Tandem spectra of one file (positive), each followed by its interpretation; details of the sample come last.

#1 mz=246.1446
(86.0965, 100) [C5H12N+]
(132.1021, 72) [C6H14NO2+]
(87.0553, 22) [C3H7N2O+]
(201.1234, 17) [C9H17N2O3+ (loss of CH3NO)]
(115.0502, 17) [C4H7N2O2+]
(189.1234, 15) [C8H17N2O3+ (loss of C2H3NO)]
(143.1180, 11) [C7H15N2O+]
(224.9274, 10)
(133.1054, 6)
(229.1177, 5) [C10H17N2O4+ (loss of NH3)]
(74.0238, 5) [C2H4NO2+]
(175.0244, 4)
(70.0654, 4) [C4H8N+]
(87.0996, 4)
(88.0393, 4) [C3H6NO2+]
(162.1504, 4)
(206.9156, 4)
(160.0758, 4)
-> [M+H]+ of C10H19N3O4; a weak lead is Gly-Gly-Leu, CC(C)CC(NC(=O)CNC(=O)CN)C(=O)O or something close to it. tR 0.7 min.
Structure candidates for C10H19N3O4 [M+H]+, most likely first: Gly-Gly-Leu, CC(C)CC(NC(=O)CNC(=O)CN)C(=O)O 0.59; Gly-Gly-Ile, CCC(C)C(NC(=O)CNC(=O)CN)C(=O)O 0.04; something else 0.37

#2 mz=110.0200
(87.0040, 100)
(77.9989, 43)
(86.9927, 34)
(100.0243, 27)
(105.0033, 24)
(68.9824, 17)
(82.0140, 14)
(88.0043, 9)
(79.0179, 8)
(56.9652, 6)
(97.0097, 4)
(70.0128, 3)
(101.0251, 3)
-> Reads as magnesium adduct ion (MgC2H4N3O+). tR 0.5 min.

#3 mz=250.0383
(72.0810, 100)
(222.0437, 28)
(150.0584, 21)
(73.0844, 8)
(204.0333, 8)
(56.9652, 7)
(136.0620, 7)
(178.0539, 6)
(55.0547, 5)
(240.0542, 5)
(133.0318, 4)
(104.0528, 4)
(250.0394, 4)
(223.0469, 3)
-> Reads as calcium adduct ion (CaC10H12NO4+). This scan alone may not settle the call. tR 0.5 min.

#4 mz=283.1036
(151.0615, 100) [C6H7N4O+]
(152.0568, 16)
(137.0460, 12) [C5H5N4O+]
(152.0640, 7)
(120.0809, 7) [C8H10N+]
(74.0602, 7) [C3H8NO+]
(150.0774, 5)
(182.0811, 5) [C9H12NO3+]
(110.0713, 4) [C5H8N3+]
(70.0653, 3)
-> C11H15N4O5+; most likely C11H14N4O5 as [M+H]+. No structure assigned. tR 0.5 min.
Structure candidates for C11H14N4O5 [M+H]+, most likely first: 6-O-methylinosine, COc1ncnc2c1ncn2C1OC(CO)C(O)C1O 0.07; 1-Methylinosine, Cn1cnc2c(ncn2C2OC(CO)C(O)C2O)c1=O 0.06; something else 0.87

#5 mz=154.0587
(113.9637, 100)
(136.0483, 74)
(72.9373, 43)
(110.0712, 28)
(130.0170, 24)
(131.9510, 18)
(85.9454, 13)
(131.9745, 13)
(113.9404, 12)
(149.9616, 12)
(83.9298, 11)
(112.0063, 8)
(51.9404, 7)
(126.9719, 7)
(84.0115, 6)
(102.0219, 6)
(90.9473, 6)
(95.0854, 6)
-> Ion formula C4H9N3NaO2+; adduct and structure open. Another ion of the same compound would help confirm this. Some main peaks are unassigned, so the spectrum may be mixed. tR 0.7 min.

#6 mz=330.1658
(116.0706, 100) [C5H10NO2+]
(187.1078, 28) [C8H15N2O3+]
(72.0810, 23) [C4H10N+]
(86.0964, 20) [C5H12N+]
(70.0654, 19) [C4H8N+]
(189.1235, 15) [C8H17N2O3+]
(149.0598, 9) [C9H9O2+]
(130.0503, 8) [C5H8NO3+]
(91.8920, 8)
(132.1021, 7) [C6H14NO2+]
(193.8765, 6)
(316.0923, 6)
(129.1022, 6) [C6H13N2O+]
(115.0864, 5) [C5H11N2O+]
(117.0741, 5)
(123.0300, 5)
(63.9133, 5)
(55.0112, 4)
-> [M+H]+ of C14H23N3O6; a weak lead is Asp-Val-Pro, CC(C)C(NC(=O)C(N)CC(=O)O)C(=O)N1CCCC1C(=O)O or something close to it. tR 0.7 min.
Structure candidates for C14H23N3O6 [M+H]+, most likely first: Asp-Val-Pro, CC(C)C(NC(=O)C(N)CC(=O)O)C(=O)N1CCCC1C(=O)O 0.64; something else 0.36

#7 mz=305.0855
(173.0434, 100) [C6H6N4NaO+]
(86.0964, 99) [C5H12N+]
(70.0654, 59) [C4H8N+]
(173.0920, 47) [C7H13N2O3+]
(127.0868, 41) [C6H11N2O+]
(157.1333, 39)
(120.0809, 29) [C8H10N+]
(175.1189, 28)
(159.0276, 25) [C5H4N4NaO+]
(185.1288, 21)
(174.0389, 21) [C6H8NO5+]
(169.9539, 21)
(266.0109, 20)
(143.1178, 19)
(238.0159, 19)
(155.0813, 17) [C7H11N2O2+]
(72.0809, 14) [C4H10N+]
(175.0018, 14)
-> C11H14N4NaO5+; most likely C11H14N4O5 as [M+Na]+. No structure assigned. This scan alone may not settle the call. tR 0.5 min.

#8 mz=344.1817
(116.0707, 100) [C5H10NO2+]
(72.0810, 74) [C4H10N+]
(185.0923, 47) [C8H13N2O3+]
(70.0654, 38) [C4H8N+]
(201.1237, 30) [C9H17N2O3+]
(229.1182, 27) [C10H17N2O4+]
(161.0920, 23) [C6H13N2O3+]
(143.0817, 18) [C6H11N2O2+]
(115.0867, 18) [C5H11N2O+]
(129.1024, 13) [C6H13N2O+]
(86.0965, 12) [C5H12N+]
(102.0551, 11) [C4H8NO2+]
(187.1078, 10) [C8H15N2O3+]
(256.1293, 8) [C11H18N3O4+ (loss of C4H8O2)]
(227.1028, 8) [C10H15N2O4+]
(209.0927, 7) [C10H13N2O3+]
(157.0972, 7) [C7H13N2O2+]
(114.0553, 6) [C5H8NO2+]
-> Likely Glu-Val-Pro, CC(C)C(NC(=O)C(N)CCC(=O)O)C(=O)N1CCCC1C(=O)O or a close isomer (C15H25N3O6, [M+H]+). tR 0.5 min.
Structure candidates for C15H25N3O6 [M+H]+, most likely first: Glu-Val-Pro, CC(C)C(NC(=O)C(N)CCC(=O)O)C(=O)N1CCCC1C(=O)O 0.71; Glu-Pro-Val, CC(C)C(NC(=O)C1CCCN1C(=O)C(N)CCC(=O)O)C(=O)O 0.04; something else 0.25

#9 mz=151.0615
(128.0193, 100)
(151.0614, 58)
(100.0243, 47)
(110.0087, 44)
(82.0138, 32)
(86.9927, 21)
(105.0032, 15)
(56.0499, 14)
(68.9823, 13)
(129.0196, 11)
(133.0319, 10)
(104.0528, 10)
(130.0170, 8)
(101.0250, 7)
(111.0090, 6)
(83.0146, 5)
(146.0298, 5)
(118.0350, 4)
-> Ion formula C5H12NO2S+; adduct and structure open. What was isolated is the M+1 isotope of that ion. tR 0.5 min.

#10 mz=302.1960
(302.1959, 100) [precursor]
(202.1075, 82) [C9H16NO4+]
(86.0965, 48) [C5H12N+]
(70.0654, 35) [C4H8N+]
(201.1236, 32)
(162.0760, 25) [C6H12NO4+]
(145.0496, 22) [C6H9O4+]
(187.1442, 16)
(127.0867, 14)
(72.0810, 12) [C4H10N+]
(127.0503, 11)
(155.0451, 10)
(191.1028, 10)
(172.0716, 9)
(155.0816, 9)
(74.0602, 9) [C3H8NO+]
(183.1129, 9)
(116.0707, 8) [C5H10NO2+]
-> Tentative composition C15H28NO5+. tR 0.6 min.
Structure candidates for C15H27NO5 [M+H]+, most likely first: CC1(C)CC(O)CC(C)(C)N1CCOC(=O)CCC(=O)O 0.20; CC1(C)CC(O)CC(C)(C)N1C(CCCC(=O)O)C(=O)O (in silico) 0.09; CC1(C)CC(O)CC(C)(C)N1CCOC(=O)CCOC=O 0.04; something else 0.67

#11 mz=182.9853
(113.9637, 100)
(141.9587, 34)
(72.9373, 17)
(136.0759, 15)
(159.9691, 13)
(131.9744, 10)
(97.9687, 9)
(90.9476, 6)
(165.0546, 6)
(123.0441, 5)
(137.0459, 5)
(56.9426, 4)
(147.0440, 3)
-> Likely inorganic or metal-containing ion. tR 0.5 min.

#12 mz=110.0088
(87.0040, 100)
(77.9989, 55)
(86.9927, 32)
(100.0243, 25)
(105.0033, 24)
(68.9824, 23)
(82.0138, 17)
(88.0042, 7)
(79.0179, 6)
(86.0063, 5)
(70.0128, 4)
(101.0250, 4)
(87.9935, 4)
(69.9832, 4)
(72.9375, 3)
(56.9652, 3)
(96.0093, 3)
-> Reads as magnesium adduct ion (MgC3H4NO2+). tR 0.8 min.

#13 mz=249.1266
(72.0810, 100) [C4H10N+]
(222.0435, 26)
(150.0583, 25) [C5H12NO2S+ (loss of C5H9NO)]
(136.0620, 6)
(249.1270, 6) [precursor]
(137.0459, 6)
(56.9652, 5)
(133.0319, 5) [C5H9O2S+]
(204.0330, 5)
(73.0844, 4)
(55.0547, 4) [C4H7+]
(86.0964, 4) [C5H12N+]
(178.0542, 4) [C6H12NO3S+ (loss of C4H9N)]
(85.0285, 4)
(104.0529, 4)
-> Likely CSCCC(NC(=O)C(N)C(C)C)C(=O)O or a close isomer (C10H20N2O3S, [M+H]+). Likely class: Carboxylic acids and derivatives. tR 0.6 min.
Structure candidates for C10H20N2O3S [M+H]+, most likely first: CSCCC(NC(=O)C(N)C(C)C)C(=O)O 0.73; something else 0.27

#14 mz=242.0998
(242.0997, 100) [precursor]
(112.0369, 11) [C3H7NNaO2+]
(224.0893, 10) [C9H15NNaO4+ (loss of H2O)]
(86.0965, 10) [C5H12N+]
(153.0522, 9) [C6H10NaO3+ (loss of C3H7NO2)]
(197.1288, 7)
(84.0444, 6) [C4H6NO+]
(132.1020, 5) [C6H14NO2+]
(112.0506, 4)
(83.0605, 4)
(129.0661, 3)
(70.0654, 2) [C4H8N+]
(110.0711, 2)
(72.0810, 2) [C4H10N+]
(225.1600, 1)
(171.0626, 1) [C6H12NaO4+ (loss of C3H5NO)]
(185.1652, 1)
(225.0922, 1)
-> [M+Na]+ of C9H17NO5; best candidate, uncertain: pantothenic acid, CC(C)(CO)C(O)C(=O)NCCC(=O)O. This scan alone may not settle the call. tR 0.6 min.
Structure candidates for C9H17NO5 [M+Na]+, most likely first: pantothenic acid, CC(C)(CO)C(O)C(=O)NCCC(=O)O 0.52; 2-[(2,4-dihydroxy-3,3-dimethylbutanoyl)amino]propanoic acid, CC(NC(=O)C(O)C(C)(C)CO)C(=O)O 0.04; something else 0.44

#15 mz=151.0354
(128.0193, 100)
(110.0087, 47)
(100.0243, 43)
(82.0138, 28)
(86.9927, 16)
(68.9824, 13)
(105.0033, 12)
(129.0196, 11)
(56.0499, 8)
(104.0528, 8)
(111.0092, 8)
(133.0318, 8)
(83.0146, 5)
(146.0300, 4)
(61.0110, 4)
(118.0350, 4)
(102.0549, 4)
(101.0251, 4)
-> Reads as magnesium adduct ion (MgC5H7N2O2+). This scan alone may not settle the call. tR 0.6 min.

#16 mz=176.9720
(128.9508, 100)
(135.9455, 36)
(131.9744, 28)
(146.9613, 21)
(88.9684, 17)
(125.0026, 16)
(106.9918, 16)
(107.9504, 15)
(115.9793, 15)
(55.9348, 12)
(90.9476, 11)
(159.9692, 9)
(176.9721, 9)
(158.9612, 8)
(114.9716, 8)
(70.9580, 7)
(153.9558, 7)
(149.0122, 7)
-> Likely inorganic or metal-containing ion. tR 0.8 min.

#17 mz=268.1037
(137.0460, 100) [C5H5N4O+]
(136.0620, 97) [C5H6N5+ protonated adenine]
(120.0808, 19) [C8H10N+]
(268.1039, 9) [precursor]
(70.0654, 5) [C4H8N+]
(182.0812, 4)
(175.1190, 3)
(165.0543, 3)
-> [M+H]+ of C10H13N5O4, probably Adenosine, Nc1ncnc2c1ncn2C1OC(CO)C(O)C1O. Likely class: Purine nucleosides. tR 0.5 min.
Structure candidates for C10H13N5O4 [M+H]+, most likely first: Adenosine, Nc1ncnc2c1ncn2C1OC(CO)C(O)C1O 0.76; something else 0.24

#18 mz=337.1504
(177.1022, 100) [C10H13N2O+]
(120.0809, 84) [C8H10N+]
(205.0973, 22) [C11H13N2O2+]
(133.0609, 21) [C4H9N2O3+]
(178.1061, 9)
(121.0842, 7)
(262.1177, 5) [C13H16N3O3+ (loss of C2H5NO2)]
(76.0394, 5) [C2H6NO2+]
(82.0343, 3)
(97.0174, 3)
-> [M+H]+ of C15H20N4O5; a weak lead is NCC(=O)NC(Cc1ccccc1)C(=O)NCC(=O)NCC(=O)O or something close to it. tR 0.8 min.
Structure candidates for C15H20N4O5 [M+H]+, most likely first: NCC(=O)NC(Cc1ccccc1)C(=O)NCC(=O)NCC(=O)O 0.68; something else 0.32

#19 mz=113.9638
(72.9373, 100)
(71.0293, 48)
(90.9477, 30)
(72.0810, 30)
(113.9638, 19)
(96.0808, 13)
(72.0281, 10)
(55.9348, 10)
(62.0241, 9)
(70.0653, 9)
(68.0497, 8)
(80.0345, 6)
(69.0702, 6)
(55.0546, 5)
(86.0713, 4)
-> Reads as iron adduct ion (FeC2H4NO+). tR 0.8 min.

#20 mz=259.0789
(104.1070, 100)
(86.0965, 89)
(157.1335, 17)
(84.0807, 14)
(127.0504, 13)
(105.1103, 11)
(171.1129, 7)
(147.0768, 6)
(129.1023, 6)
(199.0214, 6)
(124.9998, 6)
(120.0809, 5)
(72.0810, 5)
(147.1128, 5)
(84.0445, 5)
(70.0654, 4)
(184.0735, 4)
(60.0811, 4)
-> By mass alone: 147.0768 C5H11N2O3+, 127.0504 C5H7N2O2+, 84.0807 C5H10N+. tR 0.5 min.

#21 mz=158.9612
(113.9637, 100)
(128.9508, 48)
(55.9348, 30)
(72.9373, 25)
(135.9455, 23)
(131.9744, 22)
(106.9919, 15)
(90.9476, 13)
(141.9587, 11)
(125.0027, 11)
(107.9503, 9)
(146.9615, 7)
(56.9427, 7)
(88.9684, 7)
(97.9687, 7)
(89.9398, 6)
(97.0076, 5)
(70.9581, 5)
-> Likely inorganic or metal-containing ion. tR 0.8 min.

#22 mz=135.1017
(73.0650, 100) [C4H9O+ (loss of C2H6O2)]
(89.0597, 16) [C4H9O2+ (loss of C2H6O)]
(91.0542, 6)
(74.0683, 3)
(55.9348, 3)
-> [M+H]+ of C6H14O3, probably 2-(2-Ethoxyethoxy)ethanol, CCOCCOCCO. tR 0.8 min.
Structure candidates for C6H14O3 [M+H]+, most likely first: 2-(2-Ethoxyethoxy)ethanol, CCOCCOCCO 0.80; something else 0.20

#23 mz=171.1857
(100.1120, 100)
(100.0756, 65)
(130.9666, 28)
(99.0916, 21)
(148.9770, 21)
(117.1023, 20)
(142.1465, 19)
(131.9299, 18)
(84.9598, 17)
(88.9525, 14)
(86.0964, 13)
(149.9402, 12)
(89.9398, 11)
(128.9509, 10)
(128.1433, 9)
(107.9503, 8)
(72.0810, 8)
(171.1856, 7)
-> Tentative composition C10H23N2+. This scan alone may not settle the call. Some main peaks are unassigned, so the spectrum may be mixed. tR 0.6 min.

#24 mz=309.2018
(126.0550, 100) [C6H8NO2+]
(204.0867, 87)
(186.0763, 25)
(144.0657, 21) [C6H10NO3+]
(138.0551, 21) [C7H8NO2+]
(84.0445, 20) [C4H6NO+]
(264.1440, 15) [C11H22NO6+ (loss of C2H7N)]
(168.0655, 8) [C8H10NO3+]
(205.0902, 8)
(127.0583, 8)
(302.6758, 4)
(279.0061, 4)
(207.8936, 4)
(86.0963, 4)
(96.0443, 4)
(70.0134, 4)
-> [M+NH4]+ of C13H25NO6; a weak lead is CCCC(C)OC1OC(CO)C(O)C(O)C1NC(C)=O or something close to it. tR 0.8 min.
Structure candidates for C13H25NO6 [M+NH4]+, most likely first: CCCC(C)OC1OC(CO)C(O)C(O)C1NC(C)=O 0.24; CCCCCOC1OC(CO)C(O)C(O)C1NC(C)=O 0.17; CC(=O)NC1C(OCCC(C)C)OC(CO)C(O)C1O 0.06; CCC(C)(C)OC1OC(CO)C(O)C(O)C1NC(C)=O 0.03; something else 0.50

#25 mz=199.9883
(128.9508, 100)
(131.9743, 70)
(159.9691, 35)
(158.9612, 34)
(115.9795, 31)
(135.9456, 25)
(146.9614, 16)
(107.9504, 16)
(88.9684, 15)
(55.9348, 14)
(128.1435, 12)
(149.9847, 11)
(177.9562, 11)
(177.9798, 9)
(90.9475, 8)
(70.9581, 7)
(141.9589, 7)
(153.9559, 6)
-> Likely inorganic or metal-containing ion. tR 0.7 min.

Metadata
Organism: Mus sp.
Acquired on: Q Exactive
Preparation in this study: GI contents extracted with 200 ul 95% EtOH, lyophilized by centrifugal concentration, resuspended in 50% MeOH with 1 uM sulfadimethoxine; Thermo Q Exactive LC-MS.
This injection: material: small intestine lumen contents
Data set: Mice GI lumen contents
Repository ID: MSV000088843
